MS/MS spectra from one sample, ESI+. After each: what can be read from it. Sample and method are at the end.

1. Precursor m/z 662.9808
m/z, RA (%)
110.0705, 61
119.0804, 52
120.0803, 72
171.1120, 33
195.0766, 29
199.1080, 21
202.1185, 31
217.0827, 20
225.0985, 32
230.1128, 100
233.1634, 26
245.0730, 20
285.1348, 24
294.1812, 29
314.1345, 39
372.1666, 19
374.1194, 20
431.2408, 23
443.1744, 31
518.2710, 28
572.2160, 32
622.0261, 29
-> Small ions: 119.0804 C4H11N2O2+. RT 5.1 min.

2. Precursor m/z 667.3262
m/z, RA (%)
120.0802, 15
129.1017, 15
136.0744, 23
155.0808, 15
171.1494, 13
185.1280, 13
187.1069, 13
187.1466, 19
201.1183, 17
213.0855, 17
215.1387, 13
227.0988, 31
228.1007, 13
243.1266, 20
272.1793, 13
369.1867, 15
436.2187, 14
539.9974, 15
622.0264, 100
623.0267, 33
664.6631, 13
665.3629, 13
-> Small ions: 171.1494 C9H19N2O+. RT 4.7 min.

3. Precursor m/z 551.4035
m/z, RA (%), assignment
126.0902, 10, C7H12NO+
143.1171, 5, C7H15N2O+
144.1023, 5, C7H14NO2+
159.0758, 5, C6H11N2O3+
213.0826, 5, 
229.1536, 4, C11H21N2O3+
266.1235, 4, C13H18N2O4+•
311.2328, 5, C17H31N2O3+
337.2362, 9, C20H33O4+
394.3093, 13, C24H42O4+•
412.3205, 12, 
413.3200, 5, 
430.3307, 12, C27H44NO3+
448.3445, 9, C30H44N2O+•
449.3410, 4, 
473.2732, 6, 
497.3802, 10, C29H53O6+ loss of C2H2N2
515.3839, 19, C31H51N2O4+ loss of 2 H2O
516.3866, 5, 
533.3894, 22, C31H53N2O5+ loss of H2O
534.4008, 8, C31H54N2O5+•
551.4044, 100, C31H55N2O6+ precursor
-> Tentative composition C31H55N2O6+. (p = 0.84). RT 5.6 min.
Structure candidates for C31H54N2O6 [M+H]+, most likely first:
- CC(CCC(=O)NCCC(N)CCCC(=O)O)C1CCC2C3C(O)CC4CC(O)CCC4(C)C3CC(O)C12C, p=0.15
- CNCCCCC(NC(=O)CCC(C)C1CCC2C3C(O)CC4CC(O)CCC4(C)C3CC(O)C12C)C(=O)O (in silico), p=0.03
- CC(CCC(=O)NC(CCCCCN)C(=O)O)C1CCC2C3C(O)CC4CC(O)CCC4(C)C3CC(O)C12C (in silico), p=0.03
- other, p=0.79

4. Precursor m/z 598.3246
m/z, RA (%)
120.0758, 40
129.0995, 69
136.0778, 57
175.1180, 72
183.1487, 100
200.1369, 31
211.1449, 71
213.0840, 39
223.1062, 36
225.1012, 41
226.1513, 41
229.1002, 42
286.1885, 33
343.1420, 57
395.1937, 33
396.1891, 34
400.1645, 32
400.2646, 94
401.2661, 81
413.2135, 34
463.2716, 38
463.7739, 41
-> Unassigned. RT 4.7 min.

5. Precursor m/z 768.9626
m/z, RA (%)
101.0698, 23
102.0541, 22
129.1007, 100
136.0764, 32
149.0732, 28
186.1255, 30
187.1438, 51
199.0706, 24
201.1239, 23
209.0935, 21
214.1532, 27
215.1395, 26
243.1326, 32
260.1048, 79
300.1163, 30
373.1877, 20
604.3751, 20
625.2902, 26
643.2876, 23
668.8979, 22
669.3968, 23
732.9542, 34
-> Small ions: 136.0764 C8H10NO+, 102.0541 C4H8NO2+, 101.0698 C4H9N2O+. RT 5.5 min.

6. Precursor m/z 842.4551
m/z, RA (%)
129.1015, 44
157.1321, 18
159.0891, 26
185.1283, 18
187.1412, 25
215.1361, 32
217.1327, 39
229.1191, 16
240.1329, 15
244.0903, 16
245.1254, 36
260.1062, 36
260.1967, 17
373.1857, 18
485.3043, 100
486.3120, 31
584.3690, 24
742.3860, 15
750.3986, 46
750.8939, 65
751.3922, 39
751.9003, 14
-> Neutral losses: C3H9NO2 to 751.3922. RT 5.4 min.

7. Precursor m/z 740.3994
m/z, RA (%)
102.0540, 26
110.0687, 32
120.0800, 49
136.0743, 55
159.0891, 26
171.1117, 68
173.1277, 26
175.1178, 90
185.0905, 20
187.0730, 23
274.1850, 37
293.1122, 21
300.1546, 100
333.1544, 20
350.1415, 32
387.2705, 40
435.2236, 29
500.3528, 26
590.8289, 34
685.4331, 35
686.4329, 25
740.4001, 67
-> Small ions: 102.0540 C4H8NO2+. RT 4.7 min.

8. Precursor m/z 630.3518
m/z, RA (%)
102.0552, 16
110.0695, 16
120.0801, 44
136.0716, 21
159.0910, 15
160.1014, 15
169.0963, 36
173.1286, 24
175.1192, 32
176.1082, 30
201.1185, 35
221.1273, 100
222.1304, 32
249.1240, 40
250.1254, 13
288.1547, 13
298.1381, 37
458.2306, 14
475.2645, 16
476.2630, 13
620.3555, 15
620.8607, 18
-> Small ions: 159.0910 C10H11N2+, 102.0552 C4H8NO2+. RT 5.0 min.

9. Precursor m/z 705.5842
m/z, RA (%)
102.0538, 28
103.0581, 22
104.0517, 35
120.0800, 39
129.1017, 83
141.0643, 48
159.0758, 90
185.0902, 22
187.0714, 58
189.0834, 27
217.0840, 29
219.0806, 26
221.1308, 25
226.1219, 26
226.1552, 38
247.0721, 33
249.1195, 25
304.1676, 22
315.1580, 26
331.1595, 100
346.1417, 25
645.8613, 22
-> Small ions: 102.0538 C4H8NO2+. RT 4.9 min.

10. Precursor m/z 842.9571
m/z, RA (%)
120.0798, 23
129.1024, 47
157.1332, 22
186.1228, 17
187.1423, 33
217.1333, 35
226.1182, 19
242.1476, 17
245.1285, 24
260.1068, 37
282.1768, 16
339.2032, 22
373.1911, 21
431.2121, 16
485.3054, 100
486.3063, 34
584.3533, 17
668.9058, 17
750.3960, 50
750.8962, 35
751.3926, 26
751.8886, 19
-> Neutral losses: C3H9NO2 to 751.8886. RT 5.4 min.

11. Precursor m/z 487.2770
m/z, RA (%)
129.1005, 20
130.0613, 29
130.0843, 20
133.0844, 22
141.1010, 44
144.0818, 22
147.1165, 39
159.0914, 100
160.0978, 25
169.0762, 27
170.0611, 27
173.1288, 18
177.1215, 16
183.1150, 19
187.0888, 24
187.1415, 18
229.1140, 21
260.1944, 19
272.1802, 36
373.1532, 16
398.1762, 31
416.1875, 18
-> Small ions: 147.1165 C11H15+. RT 5.6 min.

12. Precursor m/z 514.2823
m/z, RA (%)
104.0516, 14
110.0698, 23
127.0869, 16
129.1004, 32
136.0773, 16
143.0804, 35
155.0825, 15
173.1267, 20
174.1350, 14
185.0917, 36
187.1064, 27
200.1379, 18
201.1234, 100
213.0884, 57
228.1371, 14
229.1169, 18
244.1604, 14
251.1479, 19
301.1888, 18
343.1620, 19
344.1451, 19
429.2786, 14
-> Small ions: 127.0869 C6H11N2O+. RT 4.6 min.

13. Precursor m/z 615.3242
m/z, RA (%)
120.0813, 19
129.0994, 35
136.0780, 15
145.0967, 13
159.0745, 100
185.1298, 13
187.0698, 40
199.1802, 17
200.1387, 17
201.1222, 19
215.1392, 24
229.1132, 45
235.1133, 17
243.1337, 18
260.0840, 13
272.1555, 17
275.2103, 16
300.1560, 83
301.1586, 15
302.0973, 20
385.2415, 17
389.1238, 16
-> Not annotated. RT 5.5 min.

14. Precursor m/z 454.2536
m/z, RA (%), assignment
103.0531, 29, C8H7+
110.0705, 18, C5H8N3+
112.0861, 21, C5H10N3+
120.0802, 100, 
158.0873, 21, 
175.1164, 42, 
183.1489, 29, C10H19N2O+
187.1359, 17, C13H17N+•
211.1439, 37, C11H19N2O2+
233.1648, 50, C14H21N2O+
234.1685, 17, 
235.1057, 16, C12H15N2O3+
256.1123, 17, C7H18N3O7+
273.1150, 19, 
274.1205, 15, C16H18O4+•
324.1721, 15, 
361.1807, 15, C15H27N3O7+•
366.1884, 16, C19H28NO6+ loss of C3H8N2O
408.6917, 16, 
420.1784, 21, 
422.8333, 16, 
437.2134, 42, 
-> Tentative composition C22H36N3O7+. (p = 0.54). RT 4.9 min.

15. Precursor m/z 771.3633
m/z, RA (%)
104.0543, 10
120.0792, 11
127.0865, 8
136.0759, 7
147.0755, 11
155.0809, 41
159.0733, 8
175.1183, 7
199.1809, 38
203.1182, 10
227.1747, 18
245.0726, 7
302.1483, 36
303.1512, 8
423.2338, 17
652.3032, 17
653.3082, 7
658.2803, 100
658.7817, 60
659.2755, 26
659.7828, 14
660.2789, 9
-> Small ions: 147.0755 C5H11N2O3+, 136.0759 C8H10NO+. RT 4.7 min.

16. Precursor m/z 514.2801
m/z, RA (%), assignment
126.0211, 58, C2H8NO3S+
136.0754, 34, C8H10NO+
147.1151, 26, C11H15+
159.1156, 30, C12H15+
183.1138, 25, 
208.0648, 25, 
225.1599, 23, 
227.1419, 41, C16H19O+
235.1456, 26, C18H19+
293.1951, 24, C14H29O6+
317.2278, 31, 
335.2354, 100, C24H31O+
337.2534, 56, 
353.2498, 41, 
354.2481, 31, C16H36NO7+
355.2608, 27, C24H35O2+
371.2520, 27, 
446.3241, 31, 
460.2525, 54, C26H38NO4S+ loss of 3 H2O
462.2613, 42, 
478.2671, 25, 
480.2800, 37, 
-> Tentatively 7-oxo-taurodeoxycholate, CC(CCC(=O)NCCS(=O)(=O)O)C1CCC2C3C(=O)CC4CC(O)CCC4(C)C3CC(O)C12C (C26H43NO7S, [M+H]+). Likely class: Steroids and steroid derivatives. (p = 0.63). RT 5.3 min.
Structure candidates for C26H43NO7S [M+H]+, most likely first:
- 7-oxo-taurodeoxycholate, CC(CCC(=O)NCCS(=O)(=O)O)C1CCC2C3C(=O)CC4CC(O)CCC4(C)C3CC(O)C12C, p=0.63
- other, p=0.37

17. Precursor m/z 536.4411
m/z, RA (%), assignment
112.1115, 6, C7H14N+
148.0031, 33, 
291.1252, 6, 
293.2258, 5, C22H29+
317.2210, 5, 
394.3086, 14, C24H42O4+•
395.2513, 5, 
411.3261, 5, C28H43O2+
412.3216, 10, 
429.3478, 6, 
430.3289, 8, 
431.3282, 8, 
447.3486, 5, C28H47O4+ loss of C3H11N3
448.3423, 15, C27H46NO4+ loss of C4H12N2
465.3668, 8, C27H49N2O4+ loss of C4H9N
483.3857, 7, 
502.4047, 5, 
518.4216, 7, 
519.4153, 43, C31H55N2O4+ loss of NH3
520.2712, 6, 
520.4144, 20, 
536.4410, 100, C31H58N3O4+ precursor
-> Tentative composition C31H58N3O4+. Likely class: Steroids and steroid derivatives. (p = 0.80). RT 5.1 min.

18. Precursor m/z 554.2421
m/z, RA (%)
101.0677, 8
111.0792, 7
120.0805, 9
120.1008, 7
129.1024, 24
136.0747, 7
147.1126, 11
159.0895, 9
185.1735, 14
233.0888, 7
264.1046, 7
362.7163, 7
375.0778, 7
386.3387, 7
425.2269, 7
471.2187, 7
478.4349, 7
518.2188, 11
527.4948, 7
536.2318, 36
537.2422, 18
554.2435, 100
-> Neutral losses: H2O to 536.2318, 2 H2O to 518.2188. Small ions: 120.1008 C5H14NO2+. Formula candidates: C30H34F2N3O5+, score 0.17; C27H35F3N3O6+, score 0.11. RT 5.1 min.

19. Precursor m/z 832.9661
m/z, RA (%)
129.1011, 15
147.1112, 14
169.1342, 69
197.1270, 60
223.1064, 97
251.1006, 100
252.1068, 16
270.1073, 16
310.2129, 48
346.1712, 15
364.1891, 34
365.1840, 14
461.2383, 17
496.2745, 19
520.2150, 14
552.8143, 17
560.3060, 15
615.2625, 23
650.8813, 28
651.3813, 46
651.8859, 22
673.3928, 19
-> Small ions: 169.1342 C9H17N2O+, 147.1112 C6H15N2O2+. RT 5.3 min.

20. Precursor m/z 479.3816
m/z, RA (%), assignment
100.0778, 2, 
126.0882, 3, 
145.1005, 2, C11H13+
199.1479, 3, C15H19+
209.1341, 2, 
213.1616, 3, C16H21+
227.1431, 4, C16H19O+
295.2365, 2, C17H31N2O2+
319.2426, 7, 
337.2509, 4, 
338.2534, 2, 
408.3260, 23, C28H42NO+ loss of H9NO3
409.3264, 6, 
425.3509, 40, C28H45N2O+ loss of 3 H2O
426.3526, 22, 
427.3491, 3, C24H47N2O4+ loss of C4H4
443.3614, 26, C28H47N2O2+ loss of 2 H2O
444.3667, 15, C28H48N2O2+•
445.3698, 4, 
461.3702, 22, C28H49N2O3+ loss of H2O
462.3731, 11, 
479.3832, 100, C28H51N2O4+ precursor
-> Likely Putrescine-CA, CC(CCC(=O)NCCCCN)C1CCC2C3C(O)CC4CC(O)CCC4(C)C3CC(O)C12C or a close isomer (C28H50N2O4, [M+H]+). Likely class: Steroids and steroid derivatives. (p = 0.89). RT 5.6 min.
Structure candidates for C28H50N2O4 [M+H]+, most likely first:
- Putrescine-CA, CC(CCC(=O)NCCCCN)C1CCC2C3C(O)CC4CC(O)CCC4(C)C3CC(O)C12C, p=0.48
- CC(CCC(=O)NCCCCN)C1CCC2C3C(O)C(O)C4CC(O)CCC4(C)C3CCC12C (in silico), p=0.03
- other, p=0.49

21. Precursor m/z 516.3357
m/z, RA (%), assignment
110.0700, 14, C5H8N3+
120.0794, 22, 
143.1164, 100, C7H15N2O+
152.1025, 14, C4H14N3O3+
171.1122, 57, C8H15N2O2+
187.1423, 31, 
197.1267, 19, C10H17N2O2+
199.1425, 14, C10H19N2O2+
213.0838, 16, 
215.1386, 64, C10H19N2O3+
216.1419, 22, 
231.0871, 13, 
233.1494, 80, C10H21N2O4+
271.0580, 21, C15H11O5+
284.1915, 29, C9H26N5O5+
328.2239, 22, 
369.1526, 14, 
385.2408, 15, C18H33N4O5+
404.6505, 18, 
425.7358, 16, 
441.3088, 13, C22H41N4O5+ loss of C2H5NO2
498.3284, 22, C24H44N5O6+ loss of H2O
-> Tentative composition C24H46N5O7+. A better scan would help confirm this. (p = 0.74). RT 4.8 min.

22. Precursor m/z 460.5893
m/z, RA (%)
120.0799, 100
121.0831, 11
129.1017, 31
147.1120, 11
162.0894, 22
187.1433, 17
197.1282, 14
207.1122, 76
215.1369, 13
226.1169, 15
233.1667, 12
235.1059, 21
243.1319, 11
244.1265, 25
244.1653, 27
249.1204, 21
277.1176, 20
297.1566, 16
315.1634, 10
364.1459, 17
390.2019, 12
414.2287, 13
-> Small ions: 147.1120 C6H15N2O2+. RT 4.6 min.

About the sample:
Source: Mus musculus
Mass spectrometer: maXis
Preparation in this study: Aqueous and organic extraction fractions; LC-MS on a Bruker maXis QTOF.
Extract: aqueous
Project: Mouse dataset
MassIVE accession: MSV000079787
